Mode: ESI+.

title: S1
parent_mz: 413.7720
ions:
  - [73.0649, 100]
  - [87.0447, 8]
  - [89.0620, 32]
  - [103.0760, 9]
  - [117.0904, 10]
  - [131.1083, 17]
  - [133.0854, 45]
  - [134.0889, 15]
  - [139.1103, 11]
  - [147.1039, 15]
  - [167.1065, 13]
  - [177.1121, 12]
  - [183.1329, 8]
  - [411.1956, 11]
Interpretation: Small ions: 103.0760 C5H11O2+, 87.0447 C4H7O2+, 73.0649 C4H9O+. No confident formula. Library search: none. Elutes at 4.4 min.

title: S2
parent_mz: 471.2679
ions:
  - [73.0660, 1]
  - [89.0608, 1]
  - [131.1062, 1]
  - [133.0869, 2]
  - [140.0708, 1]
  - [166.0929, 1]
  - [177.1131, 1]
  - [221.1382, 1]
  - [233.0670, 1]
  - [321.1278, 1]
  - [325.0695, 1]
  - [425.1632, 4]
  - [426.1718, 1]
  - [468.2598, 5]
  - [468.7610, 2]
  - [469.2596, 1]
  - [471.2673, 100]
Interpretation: Small ions: 140.0708 C7H10NO2+, 133.0869 C6H13O3+. Possible markers: 133.0869 (polyethylene glycol unit). No confident formula. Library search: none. Elutes at 4.5 min.

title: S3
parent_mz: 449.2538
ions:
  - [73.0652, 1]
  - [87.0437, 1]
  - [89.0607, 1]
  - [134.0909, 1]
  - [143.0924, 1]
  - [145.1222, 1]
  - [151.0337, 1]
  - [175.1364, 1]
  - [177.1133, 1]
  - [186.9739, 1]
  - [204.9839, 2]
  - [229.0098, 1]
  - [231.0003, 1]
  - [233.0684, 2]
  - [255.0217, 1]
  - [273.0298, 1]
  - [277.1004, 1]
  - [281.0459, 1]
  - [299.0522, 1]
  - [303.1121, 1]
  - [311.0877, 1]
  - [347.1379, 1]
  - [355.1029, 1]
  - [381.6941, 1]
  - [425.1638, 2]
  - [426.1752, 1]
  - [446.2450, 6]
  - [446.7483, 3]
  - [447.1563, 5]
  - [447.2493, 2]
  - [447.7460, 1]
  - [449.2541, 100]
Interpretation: Small ions: 87.0437 C4H7O2+, 73.0652 C4H9O+. No confident formula. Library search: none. Elutes at 4.5 min.

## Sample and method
Source given for the study: Marine Sediment
MS platform: impact
Material: marine reef sediment
Extract: 50% methanol
Method: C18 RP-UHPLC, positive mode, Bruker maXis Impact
Study: SEED Sediment Samples Dec 2018
